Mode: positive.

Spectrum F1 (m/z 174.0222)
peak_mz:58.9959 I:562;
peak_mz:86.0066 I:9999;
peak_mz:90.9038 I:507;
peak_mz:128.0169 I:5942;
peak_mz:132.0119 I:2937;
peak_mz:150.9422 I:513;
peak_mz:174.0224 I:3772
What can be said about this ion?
C6H8NO3S+; most likely C6H7NO3S as [M+H]+. No structure assigned. Estimated probability 0.78. Observed at 1.5 min.
Peak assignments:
- m/z 58.9959 C2H3S+
- m/z 86.0066 C3H4NS+
- m/z 128.0169 C5H6NOS+
- m/z 132.0119 C4H6NO2S+
- m/z 174.0224 precursor
Chance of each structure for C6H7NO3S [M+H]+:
- 0.21 CC(=O)C1=NC(C(=O)O)CS1 (in silico)
- 0.07 7-oxo-4-thia-1-azabicyclo[3.2.0]heptane-2-carboxylic acid, O=C(O)C1CSC2CC(=O)N21
- 0.72 something else

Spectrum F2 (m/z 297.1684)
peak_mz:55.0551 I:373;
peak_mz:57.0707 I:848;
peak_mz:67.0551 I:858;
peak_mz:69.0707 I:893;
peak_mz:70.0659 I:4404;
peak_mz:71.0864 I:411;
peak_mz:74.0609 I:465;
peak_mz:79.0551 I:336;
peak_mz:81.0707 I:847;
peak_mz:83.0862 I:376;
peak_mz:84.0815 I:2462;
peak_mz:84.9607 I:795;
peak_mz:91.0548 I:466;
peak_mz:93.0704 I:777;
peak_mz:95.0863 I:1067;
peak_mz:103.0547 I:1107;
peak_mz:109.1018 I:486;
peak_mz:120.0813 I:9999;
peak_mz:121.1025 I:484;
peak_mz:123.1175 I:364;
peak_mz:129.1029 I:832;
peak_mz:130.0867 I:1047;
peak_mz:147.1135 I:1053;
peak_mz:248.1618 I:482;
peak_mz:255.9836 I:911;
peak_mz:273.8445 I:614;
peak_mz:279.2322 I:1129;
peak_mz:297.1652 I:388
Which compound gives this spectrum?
Small ions: 147.1135 C6H15N2O2+, 129.1029 C6H13N2O+, 120.0813 C8H10N+, 103.0547 C8H7+, 95.0863 C7H11+, 93.0704 C7H9+, 84.0815 C5H10N+, 81.0707 C6H9+, 70.0659 C4H8N+, 69.0707 C5H9+, 67.0551 C5H7+, 57.0707 C4H9+. No formula scored well. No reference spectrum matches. Observed at 0.6 min.

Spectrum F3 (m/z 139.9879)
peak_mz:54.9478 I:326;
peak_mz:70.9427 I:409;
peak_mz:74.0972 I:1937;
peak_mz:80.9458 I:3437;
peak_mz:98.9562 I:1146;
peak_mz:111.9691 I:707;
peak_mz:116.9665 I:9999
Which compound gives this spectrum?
Likely inorganic or metal-containing ion. Estimated probability 0.80. Observed at 1.9 min.

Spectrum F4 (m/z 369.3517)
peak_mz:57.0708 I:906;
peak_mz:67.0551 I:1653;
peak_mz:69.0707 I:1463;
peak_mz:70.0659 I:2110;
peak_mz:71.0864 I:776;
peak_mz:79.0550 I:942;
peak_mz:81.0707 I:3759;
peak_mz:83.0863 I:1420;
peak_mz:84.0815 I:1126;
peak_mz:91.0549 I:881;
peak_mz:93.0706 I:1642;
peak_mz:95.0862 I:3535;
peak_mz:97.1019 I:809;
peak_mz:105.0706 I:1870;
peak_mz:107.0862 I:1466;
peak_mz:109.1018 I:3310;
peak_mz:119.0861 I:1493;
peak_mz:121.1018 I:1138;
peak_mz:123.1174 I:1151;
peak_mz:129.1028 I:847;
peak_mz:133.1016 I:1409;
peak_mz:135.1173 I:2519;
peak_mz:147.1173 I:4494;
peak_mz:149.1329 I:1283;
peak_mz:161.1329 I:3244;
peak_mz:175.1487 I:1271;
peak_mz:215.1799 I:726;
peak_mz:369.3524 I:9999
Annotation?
Small ions: 161.1329 C12H17+, 149.1329 C11H17+, 147.1173 C11H15+, 135.1173 C10H15+, 133.1016 C10H13+, 129.1028 C6H13N2O+, 123.1174 C9H15+, 121.1018 C9H13+, 119.0861 C9H11+, 109.1018 C8H13+, 107.0862 C8H11+, 105.0706 C8H9+, 97.1019 C7H13+, 95.0862 C7H11+, 93.0706 C7H9+, 91.0549 C7H7+, 84.0815 C5H10N+, 83.0863 C6H11+, 81.0707 C6H9+, 79.0550 C6H7+, 71.0864 C5H11+, 70.0659 C4H8N+, 69.0707 C5H9+, 67.0551 C5H7+, 57.0708 C4H9+. No formula scored well. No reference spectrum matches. Observed at 2.0 min.

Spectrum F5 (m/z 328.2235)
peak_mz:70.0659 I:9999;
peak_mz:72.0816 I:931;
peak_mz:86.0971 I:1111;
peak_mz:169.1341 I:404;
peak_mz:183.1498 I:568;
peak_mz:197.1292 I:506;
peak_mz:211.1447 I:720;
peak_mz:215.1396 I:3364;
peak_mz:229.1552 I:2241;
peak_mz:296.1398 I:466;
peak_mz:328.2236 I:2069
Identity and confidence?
Tentatively Diprotin B, CC(C)CC(NC(=O)C1CCCN1C(=O)C(N)C(C)C)C(=O)O or a related isomer (C16H29N3O4, [M+H]+). Estimated probability 0.52. Observed at 2.2 min.
Peak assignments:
- m/z 70.0659 C4H8N+
- m/z 72.0816 C4H10N+
- m/z 86.0971 C5H12N+
- m/z 169.1341 C9H17N2O+
- m/z 183.1498 C10H19N2O+
- m/z 197.1292 C10H17N2O2+
- m/z 211.1447 C11H19N2O2+
- m/z 215.1396 C10H19N2O3+
- m/z 229.1552 C11H21N2O3+
- m/z 328.2236 precursor
Chance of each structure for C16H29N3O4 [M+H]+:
- 0.30 Diprotin B, CC(C)CC(NC(=O)C1CCCN1C(=O)C(N)C(C)C)C(=O)O
- 0.11 CCC(C)C(NC(=O)C1CCCN1C(=O)C(N)C(C)C)C(=O)O
- 0.59 something else

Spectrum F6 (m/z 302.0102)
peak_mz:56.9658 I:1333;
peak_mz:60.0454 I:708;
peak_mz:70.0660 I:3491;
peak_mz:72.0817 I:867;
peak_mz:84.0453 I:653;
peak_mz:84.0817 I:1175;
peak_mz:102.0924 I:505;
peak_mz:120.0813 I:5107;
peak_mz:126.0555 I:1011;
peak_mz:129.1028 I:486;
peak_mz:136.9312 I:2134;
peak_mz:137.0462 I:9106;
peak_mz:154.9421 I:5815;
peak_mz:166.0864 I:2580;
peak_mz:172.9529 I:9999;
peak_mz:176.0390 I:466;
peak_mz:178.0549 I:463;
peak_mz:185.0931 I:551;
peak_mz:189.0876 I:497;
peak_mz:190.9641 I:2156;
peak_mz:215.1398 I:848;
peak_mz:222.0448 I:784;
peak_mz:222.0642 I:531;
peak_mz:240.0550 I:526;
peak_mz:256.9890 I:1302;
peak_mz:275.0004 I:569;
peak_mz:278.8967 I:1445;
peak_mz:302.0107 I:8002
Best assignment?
Small ions: 84.0817 C5H10N+, 84.0453 C4H6NO+, 72.0817 C4H10N+, 70.0660 C4H8N+, 60.0454 C2H6NO+. No formula scored well. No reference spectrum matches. Observed at 0.6 min.

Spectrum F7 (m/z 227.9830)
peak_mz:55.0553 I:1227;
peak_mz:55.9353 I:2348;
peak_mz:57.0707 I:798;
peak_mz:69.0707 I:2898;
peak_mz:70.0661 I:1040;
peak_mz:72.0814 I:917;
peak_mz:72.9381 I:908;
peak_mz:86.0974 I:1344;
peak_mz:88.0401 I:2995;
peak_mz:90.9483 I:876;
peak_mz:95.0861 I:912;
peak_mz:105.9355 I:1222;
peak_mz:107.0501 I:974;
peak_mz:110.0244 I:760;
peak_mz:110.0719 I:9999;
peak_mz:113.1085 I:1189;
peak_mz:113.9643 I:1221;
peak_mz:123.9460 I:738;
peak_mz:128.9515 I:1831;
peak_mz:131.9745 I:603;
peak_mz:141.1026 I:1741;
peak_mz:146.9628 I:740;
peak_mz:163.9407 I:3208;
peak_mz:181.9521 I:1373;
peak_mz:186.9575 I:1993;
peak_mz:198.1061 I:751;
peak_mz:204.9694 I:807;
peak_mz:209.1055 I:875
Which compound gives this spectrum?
Likely inorganic or metal-containing ion. A better scan would help confirm this. Estimated probability 0.78. Observed at 0.9 min.

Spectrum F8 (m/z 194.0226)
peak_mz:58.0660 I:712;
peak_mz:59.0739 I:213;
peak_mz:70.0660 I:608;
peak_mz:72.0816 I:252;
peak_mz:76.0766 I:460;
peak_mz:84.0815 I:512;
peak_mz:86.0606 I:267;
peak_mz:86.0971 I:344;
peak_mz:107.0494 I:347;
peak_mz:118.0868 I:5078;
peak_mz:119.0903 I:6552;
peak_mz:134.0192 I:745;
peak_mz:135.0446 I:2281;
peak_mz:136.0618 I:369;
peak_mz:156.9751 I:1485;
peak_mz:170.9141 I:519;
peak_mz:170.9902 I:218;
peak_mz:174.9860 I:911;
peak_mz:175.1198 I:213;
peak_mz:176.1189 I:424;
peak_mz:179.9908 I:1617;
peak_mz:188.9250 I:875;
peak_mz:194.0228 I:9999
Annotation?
Small ions: 70.0660 C4H8N+, 58.0660 C3H8N+. No formula scored well. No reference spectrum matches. Observed at 0.3 min.

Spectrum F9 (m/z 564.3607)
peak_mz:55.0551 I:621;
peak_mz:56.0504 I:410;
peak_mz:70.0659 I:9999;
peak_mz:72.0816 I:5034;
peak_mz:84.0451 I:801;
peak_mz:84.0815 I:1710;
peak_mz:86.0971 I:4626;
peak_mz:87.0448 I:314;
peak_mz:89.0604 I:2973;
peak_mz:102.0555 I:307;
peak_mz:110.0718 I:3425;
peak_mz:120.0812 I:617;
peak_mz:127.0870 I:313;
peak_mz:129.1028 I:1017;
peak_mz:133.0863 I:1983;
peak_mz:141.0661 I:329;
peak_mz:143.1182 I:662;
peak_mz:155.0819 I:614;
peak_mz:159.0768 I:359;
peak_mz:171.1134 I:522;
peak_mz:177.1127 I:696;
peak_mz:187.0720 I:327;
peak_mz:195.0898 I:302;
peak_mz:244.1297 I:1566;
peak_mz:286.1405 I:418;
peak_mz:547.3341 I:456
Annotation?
The ion is C24H54NO13+. Class: Organooxygen compounds. A better scan would help confirm this. Estimated probability 0.92. Observed at 2.3 min.
Peak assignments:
- m/z 55.0551 C4H7+
- m/z 89.0604 C4H9O2+
- m/z 133.0863 C6H13O3+
- m/z 177.1127 C8H17O4+
- m/z 547.3341 C24H51O13+

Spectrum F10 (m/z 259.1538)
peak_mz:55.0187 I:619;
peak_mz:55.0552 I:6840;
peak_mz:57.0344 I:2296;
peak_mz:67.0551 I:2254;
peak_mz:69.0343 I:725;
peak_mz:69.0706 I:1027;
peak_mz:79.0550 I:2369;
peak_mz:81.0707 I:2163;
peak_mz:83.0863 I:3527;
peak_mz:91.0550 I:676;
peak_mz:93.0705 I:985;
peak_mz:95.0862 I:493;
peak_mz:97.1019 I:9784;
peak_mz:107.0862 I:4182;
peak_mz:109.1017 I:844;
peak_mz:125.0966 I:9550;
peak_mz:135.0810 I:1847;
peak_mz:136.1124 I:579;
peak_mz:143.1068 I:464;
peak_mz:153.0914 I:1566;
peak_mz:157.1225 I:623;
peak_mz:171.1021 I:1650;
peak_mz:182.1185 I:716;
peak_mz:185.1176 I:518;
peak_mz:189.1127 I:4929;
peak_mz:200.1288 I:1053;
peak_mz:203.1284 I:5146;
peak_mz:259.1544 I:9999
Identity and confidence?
C13H23O5+; most likely C13H22O5 as [M+H]+. No structure assigned. Estimated probability 0.87. Observed at 2.5 min.
Peak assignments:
- m/z 55.0187 C3H3O+
- m/z 55.0552 C4H7+
- m/z 57.0344 C3H5O+
- m/z 67.0551 C5H7+
- m/z 69.0343 C4H5O+
- m/z 69.0706 C5H9+
- m/z 79.0550 C6H7+
- m/z 81.0707 C6H9+
- m/z 83.0863 C6H11+
- m/z 91.0550 C7H7+
- m/z 93.0705 C7H9+
- m/z 95.0862 C7H11+
- m/z 97.1019 C7H13+
- m/z 107.0862 C8H11+
- m/z 109.1017 C8H13+
- m/z 125.0966 C8H13O+
- m/z 135.0810 C9H11O+
- m/z 143.1068 C8H15O2+
- m/z 153.0914 C9H13O2+
- m/z 157.1225 C9H17O2+
- m/z 171.1021 C9H15O3+
- m/z 185.1176 C10H17O3+
- m/z 189.1127 C9H17O4+
- m/z 203.1284 C10H19O4+
- m/z 259.1544 precursor
Chance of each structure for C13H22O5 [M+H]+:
- 0.05 COC(=O)CCCCCCCC(=O)OCC1CO1 (in silico)
- 0.04 9-[(3-methyloxiran-2-yl)methoxy]-9-oxononanoic acid, CC1OC1COC(=O)CCCCCCCC(=O)O
- 0.03 10-(oxiran-2-ylmethoxy)-10-oxodecanoic acid, O=C(O)CCCCCCCCC(=O)OCC1CO1
- 0.88 something else

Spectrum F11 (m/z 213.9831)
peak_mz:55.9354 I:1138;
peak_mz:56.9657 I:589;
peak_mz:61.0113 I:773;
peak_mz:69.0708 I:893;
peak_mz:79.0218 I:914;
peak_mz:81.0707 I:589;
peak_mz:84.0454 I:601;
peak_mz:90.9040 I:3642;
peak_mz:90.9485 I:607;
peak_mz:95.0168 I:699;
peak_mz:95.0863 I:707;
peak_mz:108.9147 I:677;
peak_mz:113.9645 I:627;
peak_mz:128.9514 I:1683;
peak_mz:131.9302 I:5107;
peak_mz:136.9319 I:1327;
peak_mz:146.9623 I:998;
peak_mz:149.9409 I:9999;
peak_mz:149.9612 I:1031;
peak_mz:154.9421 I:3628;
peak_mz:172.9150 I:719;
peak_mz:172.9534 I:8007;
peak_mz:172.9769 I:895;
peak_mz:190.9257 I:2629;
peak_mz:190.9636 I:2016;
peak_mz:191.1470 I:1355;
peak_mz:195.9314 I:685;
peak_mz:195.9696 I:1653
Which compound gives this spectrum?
Likely inorganic or metal-containing ion. Estimated probability 0.65. Observed at 0.8 min.

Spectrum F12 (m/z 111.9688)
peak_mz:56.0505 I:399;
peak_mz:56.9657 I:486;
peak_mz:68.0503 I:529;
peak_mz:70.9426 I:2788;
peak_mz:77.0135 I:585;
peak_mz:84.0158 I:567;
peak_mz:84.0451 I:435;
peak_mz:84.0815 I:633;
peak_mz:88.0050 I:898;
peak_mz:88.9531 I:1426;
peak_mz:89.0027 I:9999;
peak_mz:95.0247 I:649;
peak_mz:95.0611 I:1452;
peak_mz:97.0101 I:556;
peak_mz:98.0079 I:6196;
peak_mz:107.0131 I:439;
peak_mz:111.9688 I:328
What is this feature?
No formula scored well. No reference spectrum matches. Observed at 1.6 min.

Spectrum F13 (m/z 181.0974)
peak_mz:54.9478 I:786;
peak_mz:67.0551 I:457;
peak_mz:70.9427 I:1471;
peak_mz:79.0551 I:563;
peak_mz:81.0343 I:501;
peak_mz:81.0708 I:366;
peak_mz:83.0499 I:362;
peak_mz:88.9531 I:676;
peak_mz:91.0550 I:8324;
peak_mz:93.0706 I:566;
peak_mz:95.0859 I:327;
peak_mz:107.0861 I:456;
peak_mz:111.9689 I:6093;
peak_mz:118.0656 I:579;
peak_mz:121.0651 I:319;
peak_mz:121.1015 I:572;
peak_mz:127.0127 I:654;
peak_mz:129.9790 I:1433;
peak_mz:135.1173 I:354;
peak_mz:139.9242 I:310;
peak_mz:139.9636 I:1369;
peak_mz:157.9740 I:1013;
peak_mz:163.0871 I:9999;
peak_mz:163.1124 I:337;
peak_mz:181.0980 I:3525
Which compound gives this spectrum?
Ion formula probably C9H13N2O2+. This ion alone may not settle the call. Estimated probability 0.61. Observed at 0.6 min.
Peak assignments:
- m/z 67.0551 C5H7+
- m/z 79.0551 C6H7+
- m/z 81.0343 C5H5O+
- m/z 91.0550 C7H7+
- m/z 93.0706 C7H9+
- m/z 107.0861 C8H11+
- m/z 118.0656 C8H8N+
- m/z 163.0871 C9H11N2O+
- m/z 181.0980 precursor

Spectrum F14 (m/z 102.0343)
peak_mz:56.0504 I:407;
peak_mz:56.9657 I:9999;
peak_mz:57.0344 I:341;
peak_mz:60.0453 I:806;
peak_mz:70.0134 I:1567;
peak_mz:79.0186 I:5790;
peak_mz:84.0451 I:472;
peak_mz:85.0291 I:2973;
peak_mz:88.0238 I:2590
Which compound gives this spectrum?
No formula scored well. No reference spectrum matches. Observed at 0.7 min.

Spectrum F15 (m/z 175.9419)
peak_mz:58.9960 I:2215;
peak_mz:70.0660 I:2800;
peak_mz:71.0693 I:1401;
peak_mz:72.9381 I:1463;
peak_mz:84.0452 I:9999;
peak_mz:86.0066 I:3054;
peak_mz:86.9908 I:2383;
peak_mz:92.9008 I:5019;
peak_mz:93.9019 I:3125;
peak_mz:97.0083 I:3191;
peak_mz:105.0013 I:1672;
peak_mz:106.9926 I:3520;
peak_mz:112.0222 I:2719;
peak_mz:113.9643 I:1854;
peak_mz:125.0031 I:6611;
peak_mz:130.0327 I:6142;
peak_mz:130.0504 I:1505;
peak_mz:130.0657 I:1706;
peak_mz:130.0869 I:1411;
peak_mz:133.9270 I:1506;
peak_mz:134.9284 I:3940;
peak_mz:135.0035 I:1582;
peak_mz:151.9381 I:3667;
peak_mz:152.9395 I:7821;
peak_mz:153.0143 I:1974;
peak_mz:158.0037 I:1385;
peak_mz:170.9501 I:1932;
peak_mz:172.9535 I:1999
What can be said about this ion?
No formula scored well. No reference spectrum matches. Observed at 0.7 min.

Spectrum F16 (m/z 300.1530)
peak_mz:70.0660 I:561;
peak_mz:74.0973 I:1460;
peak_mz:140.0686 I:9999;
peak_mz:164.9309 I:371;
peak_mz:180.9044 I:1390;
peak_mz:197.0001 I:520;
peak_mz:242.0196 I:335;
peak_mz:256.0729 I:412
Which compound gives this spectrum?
Small ions: 74.0973 C4H12N+, 70.0660 C4H8N+. No formula scored well. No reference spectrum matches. Observed at 0.3 min.

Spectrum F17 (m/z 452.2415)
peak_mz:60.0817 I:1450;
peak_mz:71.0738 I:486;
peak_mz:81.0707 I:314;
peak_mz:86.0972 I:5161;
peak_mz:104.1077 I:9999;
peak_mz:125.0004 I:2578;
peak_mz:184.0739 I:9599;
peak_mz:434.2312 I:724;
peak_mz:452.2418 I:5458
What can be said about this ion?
C20H39NO8P+; most likely C20H38NO8P as [M+H]+. No structure assigned. Class: Glycerophospholipids. Estimated probability 0.85. Observed at 2.5 min.
Peak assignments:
- m/z 60.0817 C3H10N+
- m/z 86.0972 C5H12N+
- m/z 104.1077 C5H14NO+
- m/z 125.0004 C2H6O4P+
- m/z 184.0739 C5H15NO4P+
- m/z 434.2312 C20H37NO7P+
- m/z 452.2418 precursor

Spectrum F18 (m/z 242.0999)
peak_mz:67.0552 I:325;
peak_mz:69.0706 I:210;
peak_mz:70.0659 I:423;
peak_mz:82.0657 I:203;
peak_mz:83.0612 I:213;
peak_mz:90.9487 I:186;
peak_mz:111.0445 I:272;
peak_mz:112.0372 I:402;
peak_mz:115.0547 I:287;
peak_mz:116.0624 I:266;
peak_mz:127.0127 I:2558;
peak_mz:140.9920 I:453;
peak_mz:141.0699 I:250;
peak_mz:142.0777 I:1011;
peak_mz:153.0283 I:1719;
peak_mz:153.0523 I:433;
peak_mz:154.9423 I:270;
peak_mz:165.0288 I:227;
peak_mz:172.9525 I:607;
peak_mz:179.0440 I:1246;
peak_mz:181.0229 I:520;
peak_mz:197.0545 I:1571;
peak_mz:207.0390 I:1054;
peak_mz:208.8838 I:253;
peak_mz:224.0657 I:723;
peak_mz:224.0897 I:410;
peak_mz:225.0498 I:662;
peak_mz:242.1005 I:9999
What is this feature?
The ion is C9H17NNaO5+. Observed at 0.8 min.

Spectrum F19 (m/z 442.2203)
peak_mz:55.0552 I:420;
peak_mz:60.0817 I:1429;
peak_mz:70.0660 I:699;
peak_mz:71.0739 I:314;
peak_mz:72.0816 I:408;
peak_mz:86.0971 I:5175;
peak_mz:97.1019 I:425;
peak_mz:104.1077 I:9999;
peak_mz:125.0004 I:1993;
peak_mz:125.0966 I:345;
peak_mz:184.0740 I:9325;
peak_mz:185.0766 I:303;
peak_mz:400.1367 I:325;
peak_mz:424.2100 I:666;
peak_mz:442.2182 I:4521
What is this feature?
C18H37NO9P+; most likely C18H36NO9P as [M+H]+. No structure assigned. Class: Glycerophospholipids. Estimated probability 0.89. Observed at 2.4 min.
Peak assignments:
- m/z 55.0552 C4H7+
- m/z 60.0817 C3H10N+
- m/z 70.0660 C4H8N+
- m/z 72.0816 C4H10N+
- m/z 86.0971 C5H12N+
- m/z 97.1019 C7H13+
- m/z 104.1077 C5H14NO+
- m/z 125.0004 C2H6O4P+
- m/z 184.0740 C5H15NO4P+
- m/z 442.2182 precursor

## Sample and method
Sample origin: Mus musculus
Acquired on: Q Exactive Plus
Sample: health: influenza; method: C8 reverse phase, positive polarity, ddMS2, Q Exactive Plus; treatment: influenza A virus infection; material: lung tissue; latitude and longitude as deposited: 35.19 N, 97.44 W; extract: methanol-water then dichloromethane-methanol
Study: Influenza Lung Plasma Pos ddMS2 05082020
